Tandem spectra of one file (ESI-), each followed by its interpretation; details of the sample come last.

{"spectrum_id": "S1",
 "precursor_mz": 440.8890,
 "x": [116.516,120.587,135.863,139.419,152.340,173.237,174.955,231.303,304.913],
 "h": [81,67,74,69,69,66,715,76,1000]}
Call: Reads as inorganic or metal-containing ion. A better scan would help confirm this. Retention time: 1334 s. Energy setting: 25.

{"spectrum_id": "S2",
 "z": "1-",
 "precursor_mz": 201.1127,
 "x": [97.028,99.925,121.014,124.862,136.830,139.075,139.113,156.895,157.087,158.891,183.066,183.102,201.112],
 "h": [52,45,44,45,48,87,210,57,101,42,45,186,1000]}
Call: Precursor loses H2O to 183.102. Best ion formula, uncertain: C10H17O4-. A better scan would help confirm this. The spectrum may be mixed. Retention time: 1333 s. Energy setting: 25.

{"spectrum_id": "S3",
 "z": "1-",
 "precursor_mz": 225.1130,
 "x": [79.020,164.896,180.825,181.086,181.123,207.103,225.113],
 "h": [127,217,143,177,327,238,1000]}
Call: Precursor loses H2O to 207.103, CO2 to 181.123. Best ion formula, uncertain: C12H17O4-. A better scan would help confirm this. The spectrum may be mixed. Retention time: 1333 s. Energy setting: 25.

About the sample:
Organism or sample type: Mus musculus
Acquired on: Thermo Q Exactive Plus Orbitrap
Study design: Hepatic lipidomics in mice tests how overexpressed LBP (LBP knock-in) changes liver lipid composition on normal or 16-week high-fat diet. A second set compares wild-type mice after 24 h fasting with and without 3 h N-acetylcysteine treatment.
Material: liver
Treatment: 24 h fasting, no NAC
Genotype: wild type
Method: negative mode, reversed phase C18
Run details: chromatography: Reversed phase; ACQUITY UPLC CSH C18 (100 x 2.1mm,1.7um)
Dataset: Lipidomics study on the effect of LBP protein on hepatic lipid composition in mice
